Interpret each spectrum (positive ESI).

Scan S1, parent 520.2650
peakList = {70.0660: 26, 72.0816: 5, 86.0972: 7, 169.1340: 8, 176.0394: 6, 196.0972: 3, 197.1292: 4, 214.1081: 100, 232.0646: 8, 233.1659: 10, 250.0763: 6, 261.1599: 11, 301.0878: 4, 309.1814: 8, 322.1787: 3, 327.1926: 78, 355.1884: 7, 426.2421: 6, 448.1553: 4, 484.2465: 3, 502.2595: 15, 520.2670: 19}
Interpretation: C26H38N3O8+; most likely C26H37N3O8 as [M+H]+. No structure assigned. Confidence 0.82. RT 8.8 min.
Fragment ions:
70.0660 C4H8N+
72.0816 C4H10N+
86.0972 C5H12N+
169.1340 C9H17N2O+
197.1292 C10H17N2O2+
214.1081 C10H16NO4+
233.1659 C14H21N2O+
309.1814 C16H25N2O4+
327.1926 C16H27N2O5+
355.1884 C17H27N2O6+
426.2421 C24H32N3O4+ (loss of C2H6O4)
520.2670 C26H38N3O8+ (precursor)

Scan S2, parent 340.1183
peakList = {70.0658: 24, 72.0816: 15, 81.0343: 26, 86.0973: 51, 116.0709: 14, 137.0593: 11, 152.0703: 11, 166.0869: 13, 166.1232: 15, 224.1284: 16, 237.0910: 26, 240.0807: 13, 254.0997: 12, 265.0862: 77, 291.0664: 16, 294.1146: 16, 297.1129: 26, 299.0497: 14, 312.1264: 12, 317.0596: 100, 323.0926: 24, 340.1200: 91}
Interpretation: Best ion formula, uncertain: C19H18NO5+. RT 8.8 min.

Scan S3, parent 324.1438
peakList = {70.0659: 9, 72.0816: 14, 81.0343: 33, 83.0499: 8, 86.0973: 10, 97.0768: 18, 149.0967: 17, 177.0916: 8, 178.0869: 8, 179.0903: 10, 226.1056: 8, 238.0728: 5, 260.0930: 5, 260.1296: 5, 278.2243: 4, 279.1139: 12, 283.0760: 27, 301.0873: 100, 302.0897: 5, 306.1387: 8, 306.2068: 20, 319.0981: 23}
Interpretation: Low-mass fragments fit 149.0967 C10H13O+, 97.0768 C5H9N2+, 86.0973 C5H12N+, 83.0499 C5H7O+, 81.0343 C5H5O+, 72.0816 C4H10N+, 70.0659 C4H8N+. RT 8.8 min.

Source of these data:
Source given for the study: cereal vinegar sediment (food)
Instrument: Q Exactive HF-X
Material: cereal vinegar sediment
Extract: 80% methanol
Method: positive mode, HSS T3, Q Exactive HF-X
Dataset: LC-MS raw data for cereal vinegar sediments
